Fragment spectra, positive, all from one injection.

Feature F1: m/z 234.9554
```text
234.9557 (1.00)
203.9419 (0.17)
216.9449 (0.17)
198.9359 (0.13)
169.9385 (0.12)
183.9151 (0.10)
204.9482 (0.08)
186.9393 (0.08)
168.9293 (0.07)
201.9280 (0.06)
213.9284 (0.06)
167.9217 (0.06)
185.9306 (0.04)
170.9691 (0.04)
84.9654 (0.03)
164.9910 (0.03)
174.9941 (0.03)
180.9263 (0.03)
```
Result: Likely inorganic or metal-containing ion. Observed at 0.0 min.

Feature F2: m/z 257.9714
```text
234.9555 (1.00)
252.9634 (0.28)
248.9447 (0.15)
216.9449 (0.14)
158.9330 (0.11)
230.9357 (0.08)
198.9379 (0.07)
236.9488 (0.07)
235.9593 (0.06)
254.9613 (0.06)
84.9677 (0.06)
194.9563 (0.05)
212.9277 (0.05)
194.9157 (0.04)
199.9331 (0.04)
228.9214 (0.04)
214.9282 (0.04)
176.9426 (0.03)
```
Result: Likely inorganic or metal-containing ion. Observed at 0.1 min.

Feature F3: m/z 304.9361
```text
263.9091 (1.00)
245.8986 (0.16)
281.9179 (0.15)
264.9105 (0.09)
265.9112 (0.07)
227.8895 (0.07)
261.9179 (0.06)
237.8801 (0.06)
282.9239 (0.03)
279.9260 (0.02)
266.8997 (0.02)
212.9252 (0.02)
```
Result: Likely inorganic or metal-containing ion. Observed at 0.1 min.

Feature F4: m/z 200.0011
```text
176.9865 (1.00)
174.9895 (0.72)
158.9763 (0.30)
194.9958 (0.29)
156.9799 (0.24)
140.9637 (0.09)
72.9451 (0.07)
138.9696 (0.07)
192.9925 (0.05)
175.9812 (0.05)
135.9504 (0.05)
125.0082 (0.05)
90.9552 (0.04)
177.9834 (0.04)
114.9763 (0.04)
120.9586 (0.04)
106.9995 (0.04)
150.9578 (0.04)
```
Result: Likely inorganic or metal-containing ion. Observed at 0.1 min.

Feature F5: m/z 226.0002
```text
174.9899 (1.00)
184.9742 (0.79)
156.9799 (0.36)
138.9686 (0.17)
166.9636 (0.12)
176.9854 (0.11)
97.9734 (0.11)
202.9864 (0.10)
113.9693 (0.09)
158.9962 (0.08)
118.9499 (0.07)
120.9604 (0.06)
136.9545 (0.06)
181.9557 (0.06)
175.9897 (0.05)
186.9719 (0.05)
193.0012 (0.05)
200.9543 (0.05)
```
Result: Likely inorganic or metal-containing ion. Observed at 0.1 min.

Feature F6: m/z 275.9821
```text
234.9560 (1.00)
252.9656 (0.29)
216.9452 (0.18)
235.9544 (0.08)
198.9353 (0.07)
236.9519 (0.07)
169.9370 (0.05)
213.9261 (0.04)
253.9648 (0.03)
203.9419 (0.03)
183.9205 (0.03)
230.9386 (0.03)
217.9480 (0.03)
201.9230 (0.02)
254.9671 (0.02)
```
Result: Likely inorganic or metal-containing ion. Observed at 0.2 min.

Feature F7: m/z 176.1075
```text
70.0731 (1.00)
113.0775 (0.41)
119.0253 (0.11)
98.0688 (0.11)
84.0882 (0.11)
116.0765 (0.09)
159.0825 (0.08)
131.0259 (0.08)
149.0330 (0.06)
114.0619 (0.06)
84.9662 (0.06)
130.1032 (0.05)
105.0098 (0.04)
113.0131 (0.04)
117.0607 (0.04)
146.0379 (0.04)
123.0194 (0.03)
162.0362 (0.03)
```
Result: Best ion formula, uncertain: C11H14NO+. Another ion of the same compound would help confirm this. Much of the strong signal is not assigned to this ion. Observed at 0.3 min.

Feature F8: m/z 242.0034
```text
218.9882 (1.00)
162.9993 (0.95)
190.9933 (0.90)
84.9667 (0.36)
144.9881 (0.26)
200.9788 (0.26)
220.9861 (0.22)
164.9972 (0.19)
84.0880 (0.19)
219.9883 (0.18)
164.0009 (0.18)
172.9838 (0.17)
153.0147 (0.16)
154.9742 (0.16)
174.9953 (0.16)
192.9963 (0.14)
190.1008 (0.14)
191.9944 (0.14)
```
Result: Likely inorganic or metal-containing ion. Observed at 0.4 min.

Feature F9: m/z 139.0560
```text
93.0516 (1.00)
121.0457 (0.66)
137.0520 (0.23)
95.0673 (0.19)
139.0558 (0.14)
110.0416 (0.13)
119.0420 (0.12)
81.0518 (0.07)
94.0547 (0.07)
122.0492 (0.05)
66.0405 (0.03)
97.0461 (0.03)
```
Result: Losses from the precursor: H2O to 121.0457, CH2O2 to 93.0516. Observed at 0.4 min.

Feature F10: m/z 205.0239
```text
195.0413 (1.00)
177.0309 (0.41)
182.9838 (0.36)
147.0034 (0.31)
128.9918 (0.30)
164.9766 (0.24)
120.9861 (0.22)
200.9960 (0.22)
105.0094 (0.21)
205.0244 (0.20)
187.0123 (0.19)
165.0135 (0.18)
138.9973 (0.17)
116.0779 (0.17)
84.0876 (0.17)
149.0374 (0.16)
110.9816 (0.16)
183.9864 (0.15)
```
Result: Reads as iron adduct ion (FeC6H15NOS+). Observed at 0.4 min.

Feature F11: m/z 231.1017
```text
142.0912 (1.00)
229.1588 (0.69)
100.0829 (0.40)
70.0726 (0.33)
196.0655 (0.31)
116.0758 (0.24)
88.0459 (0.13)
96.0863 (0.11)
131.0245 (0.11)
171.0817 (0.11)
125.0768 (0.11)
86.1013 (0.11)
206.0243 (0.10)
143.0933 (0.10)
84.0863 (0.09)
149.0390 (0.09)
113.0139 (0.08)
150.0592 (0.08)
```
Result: Losses from the precursor: H2O + NH3 to 196.0655, C2H4O2 to 171.0817. Observed at 0.5 min.

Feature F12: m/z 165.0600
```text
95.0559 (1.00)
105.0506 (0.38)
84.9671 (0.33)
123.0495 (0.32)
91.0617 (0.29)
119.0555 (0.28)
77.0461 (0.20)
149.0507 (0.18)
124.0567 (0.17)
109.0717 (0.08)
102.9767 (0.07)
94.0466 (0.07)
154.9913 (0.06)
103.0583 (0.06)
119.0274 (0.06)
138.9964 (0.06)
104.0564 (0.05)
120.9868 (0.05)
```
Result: Losses from the precursor: C2H2O to 123.0495, CH2O2 to 119.0555. Observed at 0.5 min.

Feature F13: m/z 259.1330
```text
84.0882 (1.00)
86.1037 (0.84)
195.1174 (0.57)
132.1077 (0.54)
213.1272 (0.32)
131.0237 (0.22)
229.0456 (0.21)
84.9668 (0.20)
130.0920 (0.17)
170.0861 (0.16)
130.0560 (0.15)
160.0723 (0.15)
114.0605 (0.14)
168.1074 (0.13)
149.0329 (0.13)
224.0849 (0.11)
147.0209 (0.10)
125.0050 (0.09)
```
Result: Losses from the precursor: CH2O2 to 213.1272, CH2O2 + H2O to 195.1174. Observed at 0.5 min.

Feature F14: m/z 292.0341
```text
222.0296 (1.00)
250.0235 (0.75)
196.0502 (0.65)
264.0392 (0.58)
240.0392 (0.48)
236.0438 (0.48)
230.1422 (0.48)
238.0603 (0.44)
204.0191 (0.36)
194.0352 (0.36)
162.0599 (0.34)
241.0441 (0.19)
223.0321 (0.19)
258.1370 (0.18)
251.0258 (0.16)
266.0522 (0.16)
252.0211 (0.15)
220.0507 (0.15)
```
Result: Reads as calcium adduct ion (CaC12H14NO3S+). Observed at 0.6 min.

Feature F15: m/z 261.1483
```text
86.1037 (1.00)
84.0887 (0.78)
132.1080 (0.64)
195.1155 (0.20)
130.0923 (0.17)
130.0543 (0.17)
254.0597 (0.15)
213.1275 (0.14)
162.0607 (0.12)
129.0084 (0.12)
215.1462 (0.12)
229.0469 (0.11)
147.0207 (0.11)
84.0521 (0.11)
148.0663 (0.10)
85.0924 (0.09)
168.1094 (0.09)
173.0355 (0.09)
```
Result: Best ion formula, uncertain: C11H21N2O5+. This scan alone may not settle the call. Much of the strong signal is not assigned to this ion. Observed at 0.6 min.

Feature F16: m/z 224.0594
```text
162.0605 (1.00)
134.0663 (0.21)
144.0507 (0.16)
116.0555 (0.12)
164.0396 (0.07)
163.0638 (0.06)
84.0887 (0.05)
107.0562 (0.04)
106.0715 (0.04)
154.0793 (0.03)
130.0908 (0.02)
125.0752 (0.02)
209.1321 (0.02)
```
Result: Best ion formula, uncertain: C7H14NO5S+. Another ion of the same compound would help confirm this. Observed at 0.6 min.
Fragment ions: 162.0605 C6H12NO2S+ (CH2O3 lost) | 164.0396 C5H10NO3S+ (C2H4O2 lost)

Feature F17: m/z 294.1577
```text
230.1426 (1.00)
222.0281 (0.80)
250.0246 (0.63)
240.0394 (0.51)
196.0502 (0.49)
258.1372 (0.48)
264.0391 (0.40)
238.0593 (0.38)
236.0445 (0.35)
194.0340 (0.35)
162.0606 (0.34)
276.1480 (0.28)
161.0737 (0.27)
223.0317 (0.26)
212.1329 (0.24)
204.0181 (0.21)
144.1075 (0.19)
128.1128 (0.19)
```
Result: Reads as calcium adduct ion (CaC9H26N4O4+). Observed at 0.6 min.

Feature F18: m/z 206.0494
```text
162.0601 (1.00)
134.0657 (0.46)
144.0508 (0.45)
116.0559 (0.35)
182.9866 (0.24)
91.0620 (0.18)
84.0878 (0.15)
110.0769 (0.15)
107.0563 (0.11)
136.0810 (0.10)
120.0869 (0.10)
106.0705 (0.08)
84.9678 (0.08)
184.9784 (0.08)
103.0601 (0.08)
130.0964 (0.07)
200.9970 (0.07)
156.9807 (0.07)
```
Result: Best ion formula, uncertain: C7H12NO4S+. This scan alone may not settle the call. Observed at 0.7 min.

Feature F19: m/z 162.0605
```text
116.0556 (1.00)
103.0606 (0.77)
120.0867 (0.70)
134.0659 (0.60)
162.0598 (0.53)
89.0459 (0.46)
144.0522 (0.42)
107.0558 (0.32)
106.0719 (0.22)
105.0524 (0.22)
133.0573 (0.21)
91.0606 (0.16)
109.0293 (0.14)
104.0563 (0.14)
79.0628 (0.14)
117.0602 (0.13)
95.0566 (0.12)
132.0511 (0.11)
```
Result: Best ion formula, uncertain: C6H12NO2S+. This scan alone may not settle the call. Observed at 0.7 min.

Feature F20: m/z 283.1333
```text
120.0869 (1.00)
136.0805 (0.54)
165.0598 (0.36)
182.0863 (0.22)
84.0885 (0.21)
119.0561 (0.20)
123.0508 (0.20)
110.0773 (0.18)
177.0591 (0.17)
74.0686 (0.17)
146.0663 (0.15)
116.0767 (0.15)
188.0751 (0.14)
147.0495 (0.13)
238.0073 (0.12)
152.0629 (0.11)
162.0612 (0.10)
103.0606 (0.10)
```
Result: Best ion formula, uncertain: C13H19N2O5+. Much of the strong signal is not assigned to this ion. Observed at 0.9 min.

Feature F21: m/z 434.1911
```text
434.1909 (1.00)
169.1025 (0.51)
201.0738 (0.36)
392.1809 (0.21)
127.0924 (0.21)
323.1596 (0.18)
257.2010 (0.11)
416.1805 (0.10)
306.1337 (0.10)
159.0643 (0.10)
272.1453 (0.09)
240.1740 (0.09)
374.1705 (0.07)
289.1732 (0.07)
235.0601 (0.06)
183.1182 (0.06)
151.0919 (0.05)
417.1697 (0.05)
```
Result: Likely formula C17H31N5O4S2 ([M+H]+, ion C17H32N5O4S2+). This scan alone may not settle the call. Observed at 0.9 min.
Fragment ions: 151.0919 C5H15N2OS+ | 169.1025 C13H13+ | 183.1182 C14H15+ | 201.0738 C13H13S+ | 272.1453 C12H22N3O2S+ (C5H10N2O2S lost) | 289.1732 C12H25N4O2S+ (C5H7NO2S lost) | 306.1337 C12H24N3O2S2+ (C5H8N2O2 lost) | 323.1596 C12H27N4O2S2+ (C5H5NO2 lost) | 374.1705 C15H28N5O2S2+ (C2H4O2 lost) | 392.1809 C15H30N5O3S2+ (C2H2O lost) | 416.1805 C17H30N5O3S2+ (H2O lost) | 434.1909 C17H32N5O4S2+ (precursor)

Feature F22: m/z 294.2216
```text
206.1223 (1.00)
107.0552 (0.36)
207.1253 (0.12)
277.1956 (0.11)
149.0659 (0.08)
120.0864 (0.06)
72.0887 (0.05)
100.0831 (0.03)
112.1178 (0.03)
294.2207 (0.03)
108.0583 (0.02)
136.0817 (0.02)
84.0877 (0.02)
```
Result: Best ion formula, uncertain: C16H28N3O2+. This scan alone may not settle the call. Much of the strong signal is not assigned to this ion. Observed at 0.9 min.

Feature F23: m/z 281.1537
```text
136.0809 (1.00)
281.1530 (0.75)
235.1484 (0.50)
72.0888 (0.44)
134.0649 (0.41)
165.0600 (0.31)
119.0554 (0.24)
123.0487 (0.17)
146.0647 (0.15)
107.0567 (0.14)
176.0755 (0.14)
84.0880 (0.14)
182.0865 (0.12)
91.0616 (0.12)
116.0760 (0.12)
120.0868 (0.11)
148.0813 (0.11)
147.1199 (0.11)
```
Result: Best ion formula, uncertain: C14H21N2O4+. This scan alone may not settle the call. Much of the strong signal is not assigned to this ion. Observed at 1.3 min.

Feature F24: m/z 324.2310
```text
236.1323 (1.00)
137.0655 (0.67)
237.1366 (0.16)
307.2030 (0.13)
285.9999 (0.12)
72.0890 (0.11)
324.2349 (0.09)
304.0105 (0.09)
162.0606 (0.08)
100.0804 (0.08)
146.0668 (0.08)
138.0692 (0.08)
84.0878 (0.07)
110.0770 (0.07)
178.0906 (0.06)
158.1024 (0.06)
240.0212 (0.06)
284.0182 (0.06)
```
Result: Likely formula C17H29N3O3 ([M+H]+, ion C17H30N3O3+). Much of the strong signal is not assigned to this ion. Observed at 1.3 min.

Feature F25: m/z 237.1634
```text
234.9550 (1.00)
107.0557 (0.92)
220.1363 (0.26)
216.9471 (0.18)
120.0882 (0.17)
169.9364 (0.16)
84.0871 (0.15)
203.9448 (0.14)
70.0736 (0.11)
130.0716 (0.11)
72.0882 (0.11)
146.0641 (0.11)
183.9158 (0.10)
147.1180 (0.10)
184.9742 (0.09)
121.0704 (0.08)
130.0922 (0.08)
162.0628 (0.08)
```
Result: Losses from the precursor: NH3 to 220.1363. Low-mass fragments fit 147.1180 C11H15+. Observed at 1.4 min.

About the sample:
Sample origin: Mus musculus
Mass spectrometer: impact
Preparation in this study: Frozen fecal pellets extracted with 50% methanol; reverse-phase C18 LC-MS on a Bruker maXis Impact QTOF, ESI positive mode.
Treatment: uninfected control
Material: feces
Method: LC-MS C18 positive ESI, maXis Impact
Latitude and longitude as deposited: 32.84 N, 117.26 W
Extract: 50% methanol
Infection phase: post
Time: day 17 post-infection
Health: healthy
MassIVE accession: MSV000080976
